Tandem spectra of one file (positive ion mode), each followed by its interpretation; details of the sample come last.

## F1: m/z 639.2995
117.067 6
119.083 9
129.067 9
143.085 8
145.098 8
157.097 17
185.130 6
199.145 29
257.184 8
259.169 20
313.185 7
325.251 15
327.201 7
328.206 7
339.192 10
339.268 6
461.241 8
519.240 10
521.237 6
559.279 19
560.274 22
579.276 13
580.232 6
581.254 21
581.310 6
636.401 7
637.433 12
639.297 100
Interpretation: Best ion formula, uncertain: C30H48NaO13+. This scan alone may not settle the call. Retention 5.4 min.

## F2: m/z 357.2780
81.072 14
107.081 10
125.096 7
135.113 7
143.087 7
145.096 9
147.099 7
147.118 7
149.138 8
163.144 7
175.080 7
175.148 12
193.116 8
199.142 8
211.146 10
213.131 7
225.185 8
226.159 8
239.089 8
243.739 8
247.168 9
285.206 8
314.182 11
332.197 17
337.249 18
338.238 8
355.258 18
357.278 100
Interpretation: The ion is C24H37O2+. This scan alone may not settle the call. Retention 5.5 min.

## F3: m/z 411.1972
81.073 1
83.008 2
85.064 2 C5H9O+
107.084 9 C8H11+
121.101 2 C9H13+
147.111 1
149.131 20 C11H17+
150.135 1
167.139 1 C9H20NaO+
181.020 1
185.030 1
201.155 1
213.164 2
231.140 3
233.190 1
243.175 1
291.158 6 C17H23O4+
349.195 1 C18H30NaO5+
351.177 14
351.218 2
352.178 3
353.183 1
369.140 1
387.148 1
408.898 1
409.218 12
409.333 1
411.198 100 precursor
Interpretation: The ion is C19H32NaO8+. This scan alone may not settle the call. Estimated probability 0.92. Retention 5.4 min.

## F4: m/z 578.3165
117.070 24
131.083 34
133.103 25
145.099 21 C11H13+
159.114 23
201.163 78 C15H21+
202.167 19
241.191 25
259.204 24 C18H27O+
261.181 41
281.190 20
319.223 22 C20H31O3+
320.232 17 C20H32O3+•
341.205 28
381.223 20 C21H33O6+
401.226 28
439.268 40
441.247 71
442.256 22 C26H36NO5+
461.251 31 C26H37O7+
463.236 23 C21H37NO10+•
499.286 58 C26H43O9+
500.290 20
501.274 100
502.279 22
503.282 18 C25H43O10+
521.278 26 C24H43NO11+•
576.319 22
Interpretation: Best ion formula, uncertain: C27H48NO12+. This scan alone may not settle the call. Estimated probability 0.82. Retention 5.6 min.

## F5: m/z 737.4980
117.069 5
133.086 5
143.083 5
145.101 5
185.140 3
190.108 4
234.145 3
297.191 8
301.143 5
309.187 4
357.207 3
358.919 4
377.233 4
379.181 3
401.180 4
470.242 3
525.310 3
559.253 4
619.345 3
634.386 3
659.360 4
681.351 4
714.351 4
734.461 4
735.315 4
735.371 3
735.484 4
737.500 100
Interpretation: Best ion formula, uncertain: C36H74NaO13+. Another ion of the same compound would help confirm this. Retention 5.6 min.

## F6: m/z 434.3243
76.039 13 C2H6NO2+
107.084 6
109.099 5
135.114 10
147.116 8 C11H15+
158.080 8 C7H12NO3+
159.114 5
163.144 6
175.146 7 C13H19+
199.152 5
201.165 8
213.161 6
227.180 6
231.170 6
259.205 5 C18H27O+
323.272 17 C24H35+
339.283 4
341.281 39 C24H37O+
342.279 6
351.132 6
379.302 5
387.143 7
405.165 10
414.297 16
416.315 100 C26H42NO3+
417.317 20
423.179 8
432.305 8
Interpretation: [M+H]+ of C26H43NO4; probably Glycolithocholic acid, CC(CCC(=O)NCC(=O)O)C1CCC2C3CCC4CC(O)CCC4(C)C3CCC12C or a near isomer. This scan alone may not settle the call. Estimated probability 0.72. Retention 5.5 min.
Ranked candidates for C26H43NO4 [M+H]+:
  0.23 Glycolithocholic acid, CC(CCC(=O)NCC(=O)O)C1CCC2C3CCC4CC(O)CCC4(C)C3CCC12C
  0.77 none of these

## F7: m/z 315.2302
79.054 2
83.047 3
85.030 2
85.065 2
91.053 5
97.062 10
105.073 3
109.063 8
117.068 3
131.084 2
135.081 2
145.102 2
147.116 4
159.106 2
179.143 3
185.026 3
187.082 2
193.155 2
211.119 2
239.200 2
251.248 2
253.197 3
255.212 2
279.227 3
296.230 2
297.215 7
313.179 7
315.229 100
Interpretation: The ion is C21H31O2+. Retention 5.7 min.

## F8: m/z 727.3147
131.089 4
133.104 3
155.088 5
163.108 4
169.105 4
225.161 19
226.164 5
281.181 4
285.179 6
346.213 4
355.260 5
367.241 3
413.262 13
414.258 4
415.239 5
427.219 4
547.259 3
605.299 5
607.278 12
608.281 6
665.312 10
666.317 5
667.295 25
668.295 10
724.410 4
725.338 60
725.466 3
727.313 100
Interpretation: Best ion formula, uncertain: C33H52NaO16+. Another ion of the same compound would help confirm this. Retention 5.6 min.

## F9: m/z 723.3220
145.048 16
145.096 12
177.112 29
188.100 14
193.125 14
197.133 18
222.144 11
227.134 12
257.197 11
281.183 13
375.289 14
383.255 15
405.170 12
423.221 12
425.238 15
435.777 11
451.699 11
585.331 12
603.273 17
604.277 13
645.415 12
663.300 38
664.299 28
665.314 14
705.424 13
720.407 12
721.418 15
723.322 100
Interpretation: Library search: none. No formula scored well. Precursor loses C2H4O2 to 663.300. Retention 5.5 min.

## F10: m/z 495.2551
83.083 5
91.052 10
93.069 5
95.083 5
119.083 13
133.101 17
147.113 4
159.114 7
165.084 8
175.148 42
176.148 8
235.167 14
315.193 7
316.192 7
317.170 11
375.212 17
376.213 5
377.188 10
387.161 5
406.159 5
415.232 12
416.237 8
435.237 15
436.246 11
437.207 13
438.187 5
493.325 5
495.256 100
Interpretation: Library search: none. No formula scored well. Low-mass fragments fit 133.101 C10H13+, 93.069 C7H9+. Retention 5.5 min.

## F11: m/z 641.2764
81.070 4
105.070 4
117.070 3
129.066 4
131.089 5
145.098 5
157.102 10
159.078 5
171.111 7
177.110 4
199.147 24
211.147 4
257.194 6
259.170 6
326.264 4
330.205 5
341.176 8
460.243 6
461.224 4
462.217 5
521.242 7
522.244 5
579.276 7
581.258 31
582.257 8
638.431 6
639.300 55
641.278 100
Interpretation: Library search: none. No formula scored well. Low-mass fragments fit 117.070 C9H9+, 105.070 C8H9+, 81.070 C6H9+. Retention 5.4 min.

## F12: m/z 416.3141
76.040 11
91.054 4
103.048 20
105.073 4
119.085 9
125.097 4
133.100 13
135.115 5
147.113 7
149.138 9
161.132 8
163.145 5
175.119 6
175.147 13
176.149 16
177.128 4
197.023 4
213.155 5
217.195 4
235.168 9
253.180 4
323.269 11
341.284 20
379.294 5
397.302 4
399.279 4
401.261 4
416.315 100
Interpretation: Best ion formula, uncertain: C26H42NO3+. Retention 5.4 min.

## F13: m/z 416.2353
79.054 2
81.069 6 C6H9+
91.051 1
95.085 3
105.067 3
107.085 2
117.067 3
119.084 15 C9H11+
120.088 1
133.063 2
133.099 11 C10H13+
146.104 3
147.115 7 C11H15+
149.133 2
161.129 2
171.100 2
175.146 100 C13H19+
176.150 15
193.154 2
199.145 1
235.165 4
271.205 2
273.213 2
309.283 1
355.206 2
381.308 2
414.265 3
416.239 4
Interpretation: [M+H]+ of C23H33N3O2S; best candidate, uncertain: Cc1cc(C(C)(C)C)cc(C)c1CN1CCN(c2ccc(S(N)(=O)=O)cc2)CC1. Estimated probability 0.52. Retention 5.5 min.
Ranked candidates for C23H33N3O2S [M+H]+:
  0.52 Cc1cc(C(C)(C)C)cc(C)c1CN1CCN(c2ccc(S(N)(=O)=O)cc2)CC1
  0.48 none of these

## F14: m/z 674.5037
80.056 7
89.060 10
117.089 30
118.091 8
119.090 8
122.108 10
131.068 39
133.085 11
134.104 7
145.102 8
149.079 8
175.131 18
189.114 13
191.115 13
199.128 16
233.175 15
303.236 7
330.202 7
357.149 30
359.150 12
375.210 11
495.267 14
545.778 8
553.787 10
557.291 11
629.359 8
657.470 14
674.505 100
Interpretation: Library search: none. No formula scored well. Low-mass fragments fit 89.060 C4H9O2+. Often a marker: 89.060 (polyethylene glycol unit); isomers are possible. Retention 5.4 min.

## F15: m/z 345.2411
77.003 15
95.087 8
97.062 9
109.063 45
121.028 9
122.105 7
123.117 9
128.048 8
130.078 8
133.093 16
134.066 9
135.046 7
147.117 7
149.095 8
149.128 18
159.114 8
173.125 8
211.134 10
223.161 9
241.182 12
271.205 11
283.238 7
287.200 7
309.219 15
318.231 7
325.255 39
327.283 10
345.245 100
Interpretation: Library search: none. No formula scored well. Precursor loses 2 H2O to 309.219. Low-mass fragments fit 149.095 C10H13O+, 147.117 C11H15+, 128.048 C9H6N+, 123.117 C9H15+. Retention 5.5 min.

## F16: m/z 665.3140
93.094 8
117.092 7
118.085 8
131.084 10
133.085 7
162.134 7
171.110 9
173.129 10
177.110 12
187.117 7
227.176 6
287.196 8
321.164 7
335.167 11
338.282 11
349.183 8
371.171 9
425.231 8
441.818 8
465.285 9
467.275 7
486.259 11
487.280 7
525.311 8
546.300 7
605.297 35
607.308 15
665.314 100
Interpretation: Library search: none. No formula scored well. Low-mass fragments fit 133.085 C6H13O3+, 131.084 C10H11+, 118.085 C5H12NO2+. Often a marker: 133.085 (polyethylene glycol unit); isomers are possible. Retention 5.6 min.

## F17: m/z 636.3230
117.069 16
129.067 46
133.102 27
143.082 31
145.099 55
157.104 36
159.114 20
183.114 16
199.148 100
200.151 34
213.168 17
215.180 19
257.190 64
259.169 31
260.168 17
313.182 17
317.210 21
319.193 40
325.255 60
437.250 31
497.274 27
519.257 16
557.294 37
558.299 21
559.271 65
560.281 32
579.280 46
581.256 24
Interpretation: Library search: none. No formula scored well. Low-mass fragments fit 145.099 C11H13+, 117.069 C9H9+. Retention 5.4 min.

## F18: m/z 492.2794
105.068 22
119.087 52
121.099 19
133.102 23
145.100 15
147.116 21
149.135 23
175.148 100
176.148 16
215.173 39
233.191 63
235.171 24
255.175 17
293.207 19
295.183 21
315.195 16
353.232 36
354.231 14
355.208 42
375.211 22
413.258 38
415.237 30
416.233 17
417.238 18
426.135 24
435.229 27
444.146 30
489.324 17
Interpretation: The ion is C23H42NO10+. This scan alone may not settle the call. Retention 5.5 min.

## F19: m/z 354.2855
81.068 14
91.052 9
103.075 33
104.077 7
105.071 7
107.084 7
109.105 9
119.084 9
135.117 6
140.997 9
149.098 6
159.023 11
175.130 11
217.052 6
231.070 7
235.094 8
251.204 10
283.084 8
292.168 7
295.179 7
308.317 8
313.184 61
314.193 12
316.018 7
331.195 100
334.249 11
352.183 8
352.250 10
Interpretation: Best ion formula, uncertain: C17H40NO6+. This scan alone may not settle the call. Much of the strong signal is not assigned to this ion. Retention 5.5 min.

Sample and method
Species: Homo sapiens
Mass spectrometer: maXis
Preparation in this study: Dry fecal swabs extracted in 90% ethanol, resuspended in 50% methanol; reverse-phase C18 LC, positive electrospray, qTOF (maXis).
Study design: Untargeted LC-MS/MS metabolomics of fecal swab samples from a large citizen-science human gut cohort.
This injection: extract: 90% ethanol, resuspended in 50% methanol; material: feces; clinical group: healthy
Project: AmericanGut3K dataset
